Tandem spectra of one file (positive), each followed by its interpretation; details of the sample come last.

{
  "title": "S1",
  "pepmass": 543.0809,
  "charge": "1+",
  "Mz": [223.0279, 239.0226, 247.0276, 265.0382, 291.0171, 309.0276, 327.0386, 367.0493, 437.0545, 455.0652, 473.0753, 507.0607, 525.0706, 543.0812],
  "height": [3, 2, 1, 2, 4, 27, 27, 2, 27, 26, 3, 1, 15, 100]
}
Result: Tentative composition C21H19ClF3N6O4S+. Retention 0.8 min.
Structure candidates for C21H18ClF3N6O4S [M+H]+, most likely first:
- Cc1nc(C2OC(CO)C(O)C(n3cc(-c4cc(F)c(F)c(F)c4)cn3)C2O)n(-c2ncc(Cl)s2)n1: 0.39
- other: 0.61
Assigned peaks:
- 543.0812 C21H19ClF3N6O4S+ (precursor)
- 525.0706 C21H17ClF3N6O3S+ (H2O lost)
- 507.0607 C21H15ClF3N6O2S+ (2 H2O lost)

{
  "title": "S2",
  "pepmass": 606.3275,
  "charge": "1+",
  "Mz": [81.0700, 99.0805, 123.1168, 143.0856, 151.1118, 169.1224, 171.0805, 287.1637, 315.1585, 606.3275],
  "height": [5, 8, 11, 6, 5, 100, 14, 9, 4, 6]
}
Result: Candidate ion formulas, none certain: C32H48NO10+ (98% of fragment height). If right, neutral C32H44O10, [M+NH4]+. Assuming C32H48NO10+: main product ions: 315.1585 C19H23O4+, 287.1637 C18H23O3+, 171.0805 C12H11O+, 169.1224 C10H17O2+, 151.1118 C10H15O+, 143.0856 C11H11+, 123.1168 C9H15+, 99.0805 C6H11O+, 81.0700 C6H9+. Retention 5.1 min.

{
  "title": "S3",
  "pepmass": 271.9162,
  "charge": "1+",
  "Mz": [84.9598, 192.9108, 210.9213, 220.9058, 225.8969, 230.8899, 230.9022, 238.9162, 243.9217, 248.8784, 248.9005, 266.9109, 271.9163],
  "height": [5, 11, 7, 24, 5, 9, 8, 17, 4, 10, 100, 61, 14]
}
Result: Reads as inorganic or metal-containing ion. Retention 7.8 min.

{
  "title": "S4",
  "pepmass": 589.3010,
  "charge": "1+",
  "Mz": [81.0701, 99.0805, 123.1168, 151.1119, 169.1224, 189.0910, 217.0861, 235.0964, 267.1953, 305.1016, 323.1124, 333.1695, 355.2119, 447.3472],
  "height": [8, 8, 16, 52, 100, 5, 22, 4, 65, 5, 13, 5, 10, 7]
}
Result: Candidate ion formulas, none certain: C32H45O10+ (96% of fragment height). Assuming C32H45O10+: peaks explained: 355.2119 C19H31O6+, 333.1695 C19H25O5+, 323.1124 C16H19O7+, 305.1016 C16H17O6+, 267.1953 C16H27O3+, 235.0964 C13H15O4+, 217.0861 C13H13O3+, 189.0910 C12H13O2+, 169.1224 C10H17O2+, 151.1119 C10H15O+, 123.1168 C9H15+, 99.0805 C6H11O+, 81.0701 C6H9+. Retention 5.3 min.

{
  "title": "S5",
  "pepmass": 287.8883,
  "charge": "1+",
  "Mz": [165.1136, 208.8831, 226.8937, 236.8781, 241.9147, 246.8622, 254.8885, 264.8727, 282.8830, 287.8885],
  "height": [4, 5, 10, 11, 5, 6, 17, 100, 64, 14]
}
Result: Reads as inorganic or metal-containing ion. Retention 7.8 min.

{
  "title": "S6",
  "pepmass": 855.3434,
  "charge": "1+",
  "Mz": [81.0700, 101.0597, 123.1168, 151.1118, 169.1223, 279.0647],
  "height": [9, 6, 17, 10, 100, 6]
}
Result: Low-mass fragments fit 151.1118 C10H15O+, 123.1168 C9H15+, 101.0597 C5H9O2+, 81.0700 C6H9+. Retention 4.9 min.

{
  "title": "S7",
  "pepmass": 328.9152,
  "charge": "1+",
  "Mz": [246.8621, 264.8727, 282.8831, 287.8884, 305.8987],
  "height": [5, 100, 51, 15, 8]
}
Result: Reads as inorganic or metal-containing ion. Retention 7.8 min.

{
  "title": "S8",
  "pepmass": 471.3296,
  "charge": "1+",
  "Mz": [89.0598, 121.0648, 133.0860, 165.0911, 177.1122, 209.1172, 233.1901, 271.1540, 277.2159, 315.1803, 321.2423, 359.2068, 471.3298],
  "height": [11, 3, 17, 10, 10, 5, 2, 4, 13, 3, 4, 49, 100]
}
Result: [M+H]+ of C26H46O7; best candidate, uncertain: CC(C)(C)CC(C)(C)c1ccc(OCCOCCOCCOCCOCCOCCO)cc1. Likely class: Benzene and substituted derivatives. Retention 5.7 min.
Structure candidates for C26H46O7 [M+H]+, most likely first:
- CC(C)(C)CC(C)(C)c1ccc(OCCOCCOCCOCCOCCOCCO)cc1: 0.69
- other: 0.31
Assigned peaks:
- 471.3298 C26H47O7+ (precursor)
- 359.2068 C18H31O7+
- 321.2423 C20H33O3+
- 315.1803 C16H27O6+
- 277.2159 C18H29O2+
- 271.1540 C14H23O5+
- 233.1901 C16H25O+
- 209.1172 C12H17O3+
- 165.0911 C10H13O2+
- 121.0648 C8H9O+

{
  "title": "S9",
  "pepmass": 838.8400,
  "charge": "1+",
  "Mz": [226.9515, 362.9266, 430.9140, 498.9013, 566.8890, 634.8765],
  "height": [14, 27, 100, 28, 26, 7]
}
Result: Likely salt cluster ion: C12H8O20F6Na11+. Retention 7.7 min.

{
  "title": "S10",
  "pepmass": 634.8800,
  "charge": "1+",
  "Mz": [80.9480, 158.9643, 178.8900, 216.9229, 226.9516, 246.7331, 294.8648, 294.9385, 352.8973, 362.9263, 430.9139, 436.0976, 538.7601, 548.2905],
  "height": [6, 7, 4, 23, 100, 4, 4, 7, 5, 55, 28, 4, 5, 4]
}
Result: Reads as inorganic or metal-containing ion. Retention 7.7 min.

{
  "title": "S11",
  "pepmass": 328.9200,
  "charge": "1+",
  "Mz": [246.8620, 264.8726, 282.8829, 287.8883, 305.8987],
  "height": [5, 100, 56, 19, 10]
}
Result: Reads as inorganic or metal-containing ion. Retention 7.8 min.

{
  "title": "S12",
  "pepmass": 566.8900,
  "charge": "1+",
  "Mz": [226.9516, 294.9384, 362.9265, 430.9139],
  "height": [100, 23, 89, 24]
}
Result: Reads as inorganic or metal-containing ion. Retention 7.7 min.

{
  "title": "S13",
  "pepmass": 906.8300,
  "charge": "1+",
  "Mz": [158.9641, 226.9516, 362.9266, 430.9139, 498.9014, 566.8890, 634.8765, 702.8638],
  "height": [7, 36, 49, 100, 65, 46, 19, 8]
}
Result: Likely salt cluster ion: C13H13O26Na14+. Retention 7.7 min.

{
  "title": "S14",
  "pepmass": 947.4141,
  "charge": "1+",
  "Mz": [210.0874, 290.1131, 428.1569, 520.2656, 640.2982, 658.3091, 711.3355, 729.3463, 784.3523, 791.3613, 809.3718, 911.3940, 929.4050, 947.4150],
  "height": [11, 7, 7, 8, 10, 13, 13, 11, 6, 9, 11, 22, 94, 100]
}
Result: Tentative composition C46H59N8O14+. A better scan would help confirm this. Retention 3.7 min.
Assigned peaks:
- 947.4150 C46H59N8O14+ (precursor)
- 929.4050 C46H57N8O13+ (H2O lost)
- 911.3940 C46H55N8O12+ (2 H2O lost)
- 290.1131 C14H16N3O4+
- 210.0874 C9H12N3O3+

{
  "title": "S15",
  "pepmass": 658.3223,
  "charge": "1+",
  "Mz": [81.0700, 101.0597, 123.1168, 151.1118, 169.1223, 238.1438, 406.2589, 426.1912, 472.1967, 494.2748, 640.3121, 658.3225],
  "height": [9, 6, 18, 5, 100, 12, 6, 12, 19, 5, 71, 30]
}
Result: Precursor loses H2O to 640.3121. Candidate ion formulas, none certain: C35H48NO11+ (97% of fragment height). Assuming C35H48NO11+: fragments: 640.3121 C35H46NO10+, 494.2748 C26H40NO8+, 472.1967 C25H30NO8+, 426.1912 C24H28NO6+, 406.2589 C23H36NO5+, 238.1438 C13H20NO3+, 169.1223 C10H17O2+, 151.1118 C10H15O+, 123.1168 C9H15+, 101.0597 C5H9O2+, 81.0700 C6H9+. Retention 5.0 min.

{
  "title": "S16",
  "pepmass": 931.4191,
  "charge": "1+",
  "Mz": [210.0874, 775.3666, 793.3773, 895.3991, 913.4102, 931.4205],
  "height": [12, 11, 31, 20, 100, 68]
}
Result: Precursor loses H2O to 913.4102, 2 H2O to 895.3991. Retention 3.9 min.

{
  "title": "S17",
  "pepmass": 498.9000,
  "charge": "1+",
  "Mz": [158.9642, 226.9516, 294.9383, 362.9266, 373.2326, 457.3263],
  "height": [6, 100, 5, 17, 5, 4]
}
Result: Reads as inorganic or metal-containing ion. Retention 7.1 min.

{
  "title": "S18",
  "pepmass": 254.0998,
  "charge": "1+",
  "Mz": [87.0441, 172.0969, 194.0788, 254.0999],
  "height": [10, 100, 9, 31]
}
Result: [M+Na]+ of C10H17NO5; best candidate, uncertain: 2-[acetyl(2-acetyloxyethyl)amino]ethyl acetate, CC(=O)OCCN(CCOC(C)=O)C(C)=O. Retention 7.4 min.
Structure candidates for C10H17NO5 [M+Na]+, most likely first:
- 2-[acetyl(2-acetyloxyethyl)amino]ethyl acetate, CC(=O)OCCN(CCOC(C)=O)C(C)=O: 0.64
- other: 0.36
Assigned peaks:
- 254.0999 C10H17NNaO5+ (precursor)
- 194.0788 C8H13NNaO3+ (C2H4O2 lost)
- 172.0969 C8H14NO3+ (C2H3NaO2 lost)
- 87.0441 C4H7O2+

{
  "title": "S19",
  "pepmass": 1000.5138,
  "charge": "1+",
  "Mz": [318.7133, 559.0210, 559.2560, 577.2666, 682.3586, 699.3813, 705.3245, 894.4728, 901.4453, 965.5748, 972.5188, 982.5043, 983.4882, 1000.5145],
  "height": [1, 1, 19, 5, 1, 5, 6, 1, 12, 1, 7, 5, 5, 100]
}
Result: Tentative composition C51H70N9O12+. Retention 4.0 min.
Assigned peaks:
- 1000.5145 C51H70N9O12+ (precursor)
- 983.4882 C51H67N8O12+ (NH3 lost)
- 982.5043 C51H68N9O11+ (H2O lost)
- 972.5188 C50H70N9O11+ (CO lost)
- 901.4453 C46H61N8O11+ (C5H9NO lost)

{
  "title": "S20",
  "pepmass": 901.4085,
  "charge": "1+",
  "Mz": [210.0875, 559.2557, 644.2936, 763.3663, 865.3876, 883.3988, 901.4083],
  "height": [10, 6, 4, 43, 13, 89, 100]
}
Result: Tentatively CC(C=CC=CC=Cc1ccccc1)C(O)C(O)C1NC(=O)CC(O)CNC(=O)CNC(=O)C(Cc2c[nH]c3ccccc23)NC(=O)CN(C)C(=O)CC2(O)NC(=O)CC2NC(=O)C1O or a related isomer (C45H56N8O12, [M+H]+). Retention 3.9 min.
Structure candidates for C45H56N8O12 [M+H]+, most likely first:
- CC(C=CC=CC=Cc1ccccc1)C(O)C(O)C1NC(=O)CC(O)CNC(=O)CNC(=O)C(Cc2c[nH]c3ccccc23)NC(=O)CN(C)C(=O)CC2(O)NC(=O)CC2NC(=O)C1O: 0.40
- other: 0.60
Assigned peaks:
- 901.4083 C45H57N8O12+ (precursor)
- 883.3988 C45H55N8O11+ (H2O lost)
- 865.3876 C45H53N8O10+ (2 H2O lost)
- 210.0875 C9H12N3O3+

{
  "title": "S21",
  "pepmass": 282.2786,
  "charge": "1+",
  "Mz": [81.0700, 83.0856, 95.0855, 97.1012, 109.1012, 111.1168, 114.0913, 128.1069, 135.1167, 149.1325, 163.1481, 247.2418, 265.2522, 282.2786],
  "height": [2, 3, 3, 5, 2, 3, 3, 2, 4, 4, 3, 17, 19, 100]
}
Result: A weak lead: FA 18:1 amide, C18H35NO, [M+H]+. Retention 5.7 min.
Assigned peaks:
- 282.2786 C18H36NO+ (precursor)
- 265.2522 C18H33O+ (NH3 lost)
- 247.2418 C18H31+ (H2O + NH3 lost)
- 149.1325 C11H17+
- 135.1167 C10H15+
- 128.1069 C7H14NO+
- 114.0913 C6H12NO+
- 111.1168 C8H15+
- 109.1012 C8H13+
- 97.1012 C7H13+
- 95.0855 C7H11+
- 83.0856 C6H11+
- 81.0700 C6H9+

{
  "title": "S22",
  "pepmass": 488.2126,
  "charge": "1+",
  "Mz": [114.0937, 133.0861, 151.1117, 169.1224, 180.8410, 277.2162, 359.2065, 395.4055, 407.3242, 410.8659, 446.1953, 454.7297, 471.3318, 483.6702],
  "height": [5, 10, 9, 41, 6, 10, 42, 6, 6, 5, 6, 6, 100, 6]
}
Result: Tentative composition C22H34NO11+. Another ion of the same compound would help confirm this. Retention 3.1 min.

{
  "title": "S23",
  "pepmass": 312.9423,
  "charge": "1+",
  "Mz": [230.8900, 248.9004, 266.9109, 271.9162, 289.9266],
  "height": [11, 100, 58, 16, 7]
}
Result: Reads as inorganic or metal-containing ion. Retention 7.8 min.

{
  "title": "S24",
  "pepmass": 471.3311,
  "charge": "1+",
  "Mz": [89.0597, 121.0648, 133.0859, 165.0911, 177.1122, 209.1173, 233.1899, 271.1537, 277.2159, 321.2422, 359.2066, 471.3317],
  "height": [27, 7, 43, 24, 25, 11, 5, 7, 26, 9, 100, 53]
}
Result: [M+H]+ of C26H46O7; best candidate, uncertain: CC(C)(C)CC(C)(C)c1ccc(OCCOCCOCCOCCOCCOCCO)cc1. Likely class: Benzene and substituted derivatives. Retention 0.3 min.
Structure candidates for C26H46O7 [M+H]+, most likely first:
- CC(C)(C)CC(C)(C)c1ccc(OCCOCCOCCOCCOCCOCCO)cc1: 0.62
- other: 0.38
Assigned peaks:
- 471.3317 C26H47O7+ (precursor)
- 359.2066 C18H31O7+
- 321.2422 C20H33O3+
- 277.2159 C18H29O2+
- 271.1537 C14H23O5+
- 233.1899 C16H25O+
- 209.1173 C12H17O3+
- 165.0911 C10H13O2+
- 121.0648 C8H9O+

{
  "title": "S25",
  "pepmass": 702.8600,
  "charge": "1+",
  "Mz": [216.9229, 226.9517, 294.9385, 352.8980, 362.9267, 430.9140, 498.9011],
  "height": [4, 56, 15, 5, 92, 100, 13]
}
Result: Likely salt cluster ion: C10H6O16F6Na9+. Retention 7.7 min.

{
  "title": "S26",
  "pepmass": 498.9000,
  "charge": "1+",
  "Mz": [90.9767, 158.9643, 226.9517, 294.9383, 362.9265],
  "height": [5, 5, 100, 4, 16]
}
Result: Reads as inorganic or metal-containing ion. Retention 7.5 min.

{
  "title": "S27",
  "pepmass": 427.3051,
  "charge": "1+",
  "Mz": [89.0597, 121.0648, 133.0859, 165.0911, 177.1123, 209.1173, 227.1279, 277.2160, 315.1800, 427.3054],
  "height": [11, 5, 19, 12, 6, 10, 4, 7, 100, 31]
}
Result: [M+H]+ of C24H42O6; best candidate, uncertain: CC(C)(C)CC(C)(C)c1ccc(OCCOCCOCCOCCOCCO)cc1. Retention 0.2 min.
Structure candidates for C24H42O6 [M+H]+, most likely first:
- CC(C)(C)CC(C)(C)c1ccc(OCCOCCOCCOCCOCCO)cc1: 0.57
- CCCCCC(C)(C)c1ccc(OCCOCCOCCOCCOCCO)cc1: 0.07
- other: 0.36
Assigned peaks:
- 427.3054 C24H43O6+ (precursor)
- 315.1800 C16H27O6+
- 277.2160 C18H29O2+
- 227.1279 C12H19O4+
- 209.1173 C12H17O3+
- 165.0911 C10H13O2+
- 121.0648 C8H9O+

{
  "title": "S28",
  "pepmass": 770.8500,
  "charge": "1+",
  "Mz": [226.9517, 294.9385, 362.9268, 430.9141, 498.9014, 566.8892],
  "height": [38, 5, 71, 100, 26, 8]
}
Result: Likely salt cluster ion: C11H7O18F6Na10+. Retention 7.7 min.

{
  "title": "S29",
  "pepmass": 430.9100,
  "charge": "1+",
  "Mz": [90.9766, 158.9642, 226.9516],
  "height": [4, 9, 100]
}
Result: Reads as inorganic or metal-containing ion. Retention 7.0 min.

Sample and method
Sample origin: Methylobacter tundripaludum
Instrument: Q-Exactive
Preparation in this study: Q-Exactive LC-MS/MS with collision energy 15 or stepped; HPLC fractions of extract re-analysed.
Method: collision energy 15
Study: Methylobacter Natural Product Discovery
Repository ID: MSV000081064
